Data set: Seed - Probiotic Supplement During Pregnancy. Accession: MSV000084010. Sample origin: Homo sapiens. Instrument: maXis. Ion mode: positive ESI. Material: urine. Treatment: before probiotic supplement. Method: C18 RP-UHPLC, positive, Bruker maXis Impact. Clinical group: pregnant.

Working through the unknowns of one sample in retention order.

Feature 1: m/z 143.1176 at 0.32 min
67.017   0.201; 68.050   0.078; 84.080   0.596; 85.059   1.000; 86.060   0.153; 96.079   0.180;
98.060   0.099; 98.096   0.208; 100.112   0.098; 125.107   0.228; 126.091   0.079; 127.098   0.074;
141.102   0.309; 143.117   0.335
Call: Ion formula C7H15N2O+; adduct and structure open.

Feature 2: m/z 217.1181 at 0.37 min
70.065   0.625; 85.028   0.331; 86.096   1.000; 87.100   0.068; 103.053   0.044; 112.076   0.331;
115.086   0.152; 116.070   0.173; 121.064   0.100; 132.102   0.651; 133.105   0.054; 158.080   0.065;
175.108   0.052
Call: [M+H]+ of C9H16N2O4, probably 2,5-Bis(acetylamino)pentanoic acid, CC(=O)NCCCC(NC(C)=O)C(=O)O.
Ranked candidates for C9H16N2O4 [M+H]+: 0.80 2,5-Bis(acetylamino)pentanoic acid, CC(=O)NCCCC(NC(C)=O)C(=O)O | 0.20 other
Peaks: 70.065: C4H8N+ | 85.028: C4H5O2+ | 86.096: C5H12N+ | 103.053: C8H7+ | 112.076: C6H10NO+ | 115.086: C5H11N2O+ | 116.070: C5H10NO2+ | 121.064: C8H9O+ (loss of CH8N2O3) | 132.102: C6H14NO2+ (loss of C3H3NO2) | 175.108: C7H15N2O3+ (loss of C2H2O)

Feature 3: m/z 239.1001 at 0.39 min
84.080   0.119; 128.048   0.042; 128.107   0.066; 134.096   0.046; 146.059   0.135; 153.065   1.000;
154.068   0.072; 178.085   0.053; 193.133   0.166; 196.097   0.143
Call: Likely formula C9H16N2O4 ([M+Na]+, ion C9H16N2NaO4+). This scan alone may not settle the call.
Ranked candidates for C9H16N2O4 [M+Na]+: 0.14 N-acetyltheanine, CCNC(=O)CCC(NC(C)=O)C(=O)O | 0.86 other
Peaks: 84.080: C5H10N+ | 128.107: C7H14NO+ | 146.059: C9H8NO+ (loss of H8NNaO3) | 153.065: C7H9N2O2+ (loss of C2H7NaO2)

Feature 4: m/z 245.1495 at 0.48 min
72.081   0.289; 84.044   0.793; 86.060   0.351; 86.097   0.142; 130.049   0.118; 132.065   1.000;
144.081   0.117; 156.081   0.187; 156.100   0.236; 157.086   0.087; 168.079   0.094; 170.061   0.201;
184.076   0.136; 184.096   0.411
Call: Likely formula C11H20N2O4 ([M+H]+, ion C11H21N2O4+).
Peaks: 72.081: C4H10N+ | 84.044: C4H6NO+ | 86.060: C4H8NO+ | 86.097: C5H12N+ | 130.049: C5H8NO3+ | 132.065: C5H10NO3+ | 144.081: C10H10N+ | 156.081: C11H10N+ (loss of H11NO4) | 184.096: C9H14NO3+ (loss of C2H7NO)

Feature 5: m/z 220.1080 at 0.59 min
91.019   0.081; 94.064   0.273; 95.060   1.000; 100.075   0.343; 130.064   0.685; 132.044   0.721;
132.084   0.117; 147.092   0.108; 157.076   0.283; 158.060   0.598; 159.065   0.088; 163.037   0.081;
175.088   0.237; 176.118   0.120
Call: Tentative composition C11H14N3O2+.
Ranked candidates for C11H13N3O2 [M+H]+: 0.14 2-amino-3-(2-oxo-1,3-dihydroindol-3-yl)propanamide, NC(=O)C(N)CC1C(=O)Nc2ccccc21 | 0.86 other
Peaks: 94.064: C6H8N+ | 95.060: C5H7N2+ | 100.075: C5H10NO+ | 130.064: C9H8N+ (loss of C2H6N2O2) | 132.044: C8H6NO+ (loss of C3H8N2O) | 147.092: C9H11N2+ (loss of C2H3NO2) | 157.076: C10H9N2+ (loss of CH5NO2) | 158.060: C10H8NO+ (loss of CH6N2O) | 176.118: C10H14N3+ (loss of CO2)

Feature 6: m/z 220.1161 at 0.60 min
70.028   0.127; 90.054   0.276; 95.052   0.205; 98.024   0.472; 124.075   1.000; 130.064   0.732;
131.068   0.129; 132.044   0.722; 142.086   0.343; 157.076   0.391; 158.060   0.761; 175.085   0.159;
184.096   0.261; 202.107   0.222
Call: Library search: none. No confident formula. By mass alone: 130.064 C9H8N+, 90.054 C3H8NO2+, 70.028 C3H4NO+.

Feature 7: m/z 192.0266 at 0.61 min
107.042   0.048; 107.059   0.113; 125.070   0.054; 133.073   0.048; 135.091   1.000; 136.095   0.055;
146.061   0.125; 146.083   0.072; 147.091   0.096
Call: Ion formula C7H7NNaO4+; adduct and structure open. Another ion of the same compound would help confirm this. Some main peaks are unassigned, so the spectrum may be mixed.

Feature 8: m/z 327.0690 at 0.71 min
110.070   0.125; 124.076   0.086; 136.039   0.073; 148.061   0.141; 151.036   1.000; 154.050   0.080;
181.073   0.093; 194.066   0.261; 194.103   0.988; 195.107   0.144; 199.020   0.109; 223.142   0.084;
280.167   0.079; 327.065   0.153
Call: Likely formula C12H16O9 ([M+Na]+, ion C12H16NaO9+). Some main peaks are unassigned, so the spectrum may be mixed.
